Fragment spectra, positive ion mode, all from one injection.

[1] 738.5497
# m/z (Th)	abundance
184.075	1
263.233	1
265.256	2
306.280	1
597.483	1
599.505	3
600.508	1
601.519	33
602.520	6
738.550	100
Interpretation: Formula candidates: C40H77NNaO9+ (88% of fragment height). Elutes at 608 s.

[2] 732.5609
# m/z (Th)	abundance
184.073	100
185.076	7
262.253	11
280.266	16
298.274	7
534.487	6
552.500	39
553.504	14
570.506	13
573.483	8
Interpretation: Formula candidates: C40H78NO10+ (86% of fragment height). If right, neutral C40H77NO10, [M+H]+. If C40H78NO10+: fragment formulas: 573.483 C37H65O4+, 570.506 C34H68NO5+, 552.500 C34H66NO4+, 534.487 C34H64NO3+, 298.274 C18H36NO2+, 262.253 C18H32N+. Mass differences fit C6H10O5 to 570.506, C6H12O6 to 552.500. Elutes at 577 s.

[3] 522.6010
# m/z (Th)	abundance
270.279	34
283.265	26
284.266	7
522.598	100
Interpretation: Tentative composition C36H76N+. A better scan would help confirm this. Elutes at 751 s.

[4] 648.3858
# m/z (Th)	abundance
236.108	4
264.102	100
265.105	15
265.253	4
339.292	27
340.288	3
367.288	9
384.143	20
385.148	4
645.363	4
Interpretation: Formula candidates: C34H54N3O9+ (97% of fragment height). Elutes at 567 s.

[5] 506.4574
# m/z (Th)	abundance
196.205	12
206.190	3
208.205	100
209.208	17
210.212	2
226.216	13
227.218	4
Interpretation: Tentatively the lipid Cer 32:3;O2 (C32H59NO3, [M+H]+). Elutes at 594 s.
Assigned peaks: 226.216: C14H28NO+ | 208.205: C14H26N+ | 196.205: C13H26N+

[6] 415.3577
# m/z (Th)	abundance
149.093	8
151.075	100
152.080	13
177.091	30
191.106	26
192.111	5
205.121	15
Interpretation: C28H47O2+; most likely C28H46O2 as [M+H]+. No structure assigned. Class: Prenol lipids. Elutes at 620 s.
Structure candidates for C28H46O2 [M+H]+, most likely first: CC(C)=CCCC(C)CCCC(C)CCCC1(C)CCc2cc(O)c(C)c(C)c2O1 28% | CC(C)=CCCC(C)CCCC(C)CCCC1(C)CCc2c(C)c(O)cc(C)c2O1 13% | other 59%
Assigned peaks: 205.121: C13H17O2+ | 191.106: C12H15O2+ | 177.091: C11H13O2+ | 151.075: C9H11O2+

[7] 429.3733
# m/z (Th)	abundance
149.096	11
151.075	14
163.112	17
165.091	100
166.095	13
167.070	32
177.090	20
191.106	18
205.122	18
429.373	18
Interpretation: C29H49O2+; most likely C29H48O2 as [M+H]+. No structure assigned. Class: Prenol lipids. Elutes at 638 s.
Structure candidates for C29H48O2 [M+H]+, most likely first: C=C(C)CCCC(C)CCCC(C)CCCC1(C)CCc2c(C)c(O)c(C)c(C)c2O1 30% | C=C(C)C(CCC(C)CCCC(C)C)CCC1(C)CCc2c(C)c(O)c(C)c(C)c2O1 3% | other 67%
Assigned peaks: 429.373: C29H49O2+ (precursor) | 205.122: C13H17O2+ | 191.106: C12H15O2+ | 177.090: C11H13O2+ | 165.091: C10H13O2+ | 163.112: C11H15O+ | 151.075: C9H11O2+ | 149.096: C10H13O+

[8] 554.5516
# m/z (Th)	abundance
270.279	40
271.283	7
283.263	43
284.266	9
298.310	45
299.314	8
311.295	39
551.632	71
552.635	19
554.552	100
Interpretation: The ion is C35H72NO3+. Elutes at 663 s.
Assigned peaks: 554.552: C35H72NO3+ (precursor) | 311.295: C20H39O2+ | 298.310: C19H40NO+ | 283.263: C18H35O2+ | 270.279: C17H36NO+

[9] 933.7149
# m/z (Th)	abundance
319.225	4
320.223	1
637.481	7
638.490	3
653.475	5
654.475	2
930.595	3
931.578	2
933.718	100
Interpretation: Tentative composition C57H98NaO8+. Elutes at 711 s.

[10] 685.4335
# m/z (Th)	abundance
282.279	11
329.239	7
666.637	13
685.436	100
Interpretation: Tentative composition C42H63NaO4P+. This ion alone may not settle the call. Elutes at 699 s.

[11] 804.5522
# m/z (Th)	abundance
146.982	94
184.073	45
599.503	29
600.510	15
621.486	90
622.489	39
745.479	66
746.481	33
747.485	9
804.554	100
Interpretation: Tentatively the lipid PC 36:4 (C44H80NO8P, [M+Na]+). Elutes at 573 s.
Assigned peaks: 804.554: C44H80NNaO8P+ (precursor) | 745.479: C41H71NaO8P+ (C3H9N lost) | 146.982: C2H5NaO4P+

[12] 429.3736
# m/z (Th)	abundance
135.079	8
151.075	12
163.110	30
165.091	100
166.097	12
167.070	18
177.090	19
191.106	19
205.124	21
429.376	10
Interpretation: The ion is C29H49O2+. A better scan would help confirm this. Elutes at 632 s.
Assigned peaks: 429.376: C29H49O2+ (precursor) | 191.106: C12H15O2+ | 177.090: C11H13O2+ | 165.091: C10H13O2+ | 151.075: C9H11O2+ | 135.079: C9H11O+

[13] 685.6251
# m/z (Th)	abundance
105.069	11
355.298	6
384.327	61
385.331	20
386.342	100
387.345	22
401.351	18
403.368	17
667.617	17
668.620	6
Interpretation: Tentative composition C44H81N2O3+. Elutes at 665 s.
Structure candidates for C44H80N2O3 [M+H]+, most likely first: CCCCCCCCCCCCCCCCCC(=O)NCc1cccc(CNC(=O)CCCCCCCCCCC(O)CCCCCC)c1 26% | other 74%
Assigned peaks: 403.368: C26H47N2O+ | 401.351: C26H45N2O+ | 386.342: C26H44NO+ | 384.327: C26H42NO+ | 355.298: C25H39O+ | 105.069: C8H9+

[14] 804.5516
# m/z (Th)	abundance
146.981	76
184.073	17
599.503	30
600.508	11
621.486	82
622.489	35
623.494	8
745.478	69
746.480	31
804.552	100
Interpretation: Tentatively the lipid PC 36:4 (C44H80NO8P, [M+Na]+). Elutes at 575 s.
Assigned peaks: 804.552: C44H80NNaO8P+ (precursor) | 745.478: C41H71NaO8P+ (C3H9N lost) | 146.981: C2H5NaO4P+

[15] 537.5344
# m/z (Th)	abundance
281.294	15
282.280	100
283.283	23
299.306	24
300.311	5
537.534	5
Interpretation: Tentatively N-[2-(hexadecanoylamino)ethyl]hexadecanamide, CCCCCCCCCCCCCCCC(=O)NCCNC(=O)CCCCCCCCCCCCCCC or a related isomer (C34H68N2O2, [M+H]+). Class: Fatty Acyls. Elutes at 717 s.
Structure candidates for C34H68N2O2 [M+H]+, most likely first: N-[2-(hexadecanoylamino)ethyl]hexadecanamide, CCCCCCCCCCCCCCCC(=O)NCCNC(=O)CCCCCCCCCCCCCCC 68% | other 32%
Assigned peaks: 537.534: C34H69N2O2+ (precursor) | 299.306: C18H39N2O+ | 282.280: C18H36NO+ | 281.294: C18H37N2+

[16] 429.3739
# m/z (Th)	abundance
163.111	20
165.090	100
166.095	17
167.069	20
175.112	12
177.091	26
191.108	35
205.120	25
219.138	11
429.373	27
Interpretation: Tentative composition C29H49O2+. Elutes at 630 s.
Structure candidates, most likely first: Cc1c(C)c2c(c(C)c1O)C=CC(C)(CCCC(C)CCCC(C)CCCC(C)C)O2 as [M+H]+ 30% | Tocopherylquinone, CC1=C(C)C(=O)C(CCC(C)(O)CCCC(C)CCCC(C)CCCC(C)C)=C(C)C1=O as [M+H-H2O]+ 7% | other 63%
Assigned peaks: 429.373: C29H49O2+ (precursor) | 219.138: C14H19O2+ | 205.120: C13H17O2+ | 177.091: C11H13O2+ | 175.112: C12H15O+ | 165.090: C10H13O2+ | 163.111: C11H15O+

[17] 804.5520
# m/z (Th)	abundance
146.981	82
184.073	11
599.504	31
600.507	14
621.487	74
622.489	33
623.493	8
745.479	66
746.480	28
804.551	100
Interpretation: Tentatively the lipid PC 36:4 (C44H80NO8P, [M+Na]+). Elutes at 578 s.
Assigned peaks: 804.551: C44H80NNaO8P+ (precursor) | 745.479: C41H71NaO8P+ (C3H9N lost) | 599.504: C39H67O4+ | 146.981: C2H5NaO4P+

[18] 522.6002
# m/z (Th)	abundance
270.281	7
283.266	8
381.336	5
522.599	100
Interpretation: The ion is C36H76N+. A better scan would help confirm this. Elutes at 703 s.

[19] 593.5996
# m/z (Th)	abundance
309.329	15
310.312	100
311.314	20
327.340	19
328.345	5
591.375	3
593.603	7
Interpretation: Tentatively CCCCCCCCCCCCCCCCCC(=O)NCCNC(=O)CCCCCCCCCCCCCCCCC or a related isomer (C38H76N2O2, [M+H]+). A better scan would help confirm this. Elutes at 718 s.
Structure candidates for C38H76N2O2 [M+H]+, most likely first: CCCCCCCCCCCCCCCCCC(=O)NCCNC(=O)CCCCCCCCCCCCCCCCC 58% | other 42%
Assigned peaks: 593.603: C38H77N2O2+ (precursor) | 310.312: C20H40NO+

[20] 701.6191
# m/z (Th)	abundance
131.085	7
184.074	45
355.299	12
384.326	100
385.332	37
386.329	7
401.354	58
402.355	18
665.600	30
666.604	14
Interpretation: Formula candidates: C44H81N2O4+ (94% of fragment height). Mass differences fit 2 H2O to 665.600. Fragments with one fitting formula: 131.085 C10H11+. Elutes at 576 s.

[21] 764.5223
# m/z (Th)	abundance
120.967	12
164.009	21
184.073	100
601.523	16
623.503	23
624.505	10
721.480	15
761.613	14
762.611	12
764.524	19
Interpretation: Tentative composition C41H76NNaO8P+. Class: Glycerophospholipids. Elutes at 587 s.
Assigned peaks: 764.524: C41H76NNaO8P+ (precursor) | 721.480: C39H71NaO8P+ (C2H5N lost)

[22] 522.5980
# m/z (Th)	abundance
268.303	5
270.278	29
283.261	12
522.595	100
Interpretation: Tentative composition C36H76N+. A better scan would help confirm this. Elutes at 737 s.

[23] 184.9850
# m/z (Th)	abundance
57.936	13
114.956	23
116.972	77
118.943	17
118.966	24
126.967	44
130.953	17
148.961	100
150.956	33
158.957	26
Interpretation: Likely inorganic or metal-containing ion. Elutes at 795 s.

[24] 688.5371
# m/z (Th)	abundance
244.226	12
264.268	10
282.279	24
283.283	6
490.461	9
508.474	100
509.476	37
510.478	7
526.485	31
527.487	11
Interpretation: Tentatively the lipid HexCer 32:1;O3 (C38H73NO9, [M+H]+). Elutes at 574 s.
Assigned peaks: 526.485: C32H64NO4+ | 508.474: C32H62NO3+ | 490.461: C32H60NO2+ | 282.279: C18H36NO+ | 264.268: C18H34N+ | 244.226: C14H30NO2+

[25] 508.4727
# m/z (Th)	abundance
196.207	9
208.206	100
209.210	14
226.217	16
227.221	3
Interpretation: Tentatively the lipid Cer 32:2;O2 (C32H61NO3, [M+H]+). Elutes at 619 s.
Assigned peaks: 226.217: C14H28NO+ | 208.206: C14H26N+ | 196.207: C13H26N+

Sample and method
Source given for the study: food metagenome
Mass spectrometer: maXis
Study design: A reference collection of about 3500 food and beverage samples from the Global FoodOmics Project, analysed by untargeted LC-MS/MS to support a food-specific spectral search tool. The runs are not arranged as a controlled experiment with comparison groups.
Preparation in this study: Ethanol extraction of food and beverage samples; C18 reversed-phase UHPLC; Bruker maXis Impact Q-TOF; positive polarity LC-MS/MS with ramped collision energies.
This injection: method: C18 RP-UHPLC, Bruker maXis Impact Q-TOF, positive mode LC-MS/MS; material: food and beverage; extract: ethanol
Title: Global Foodomics dataset 3500
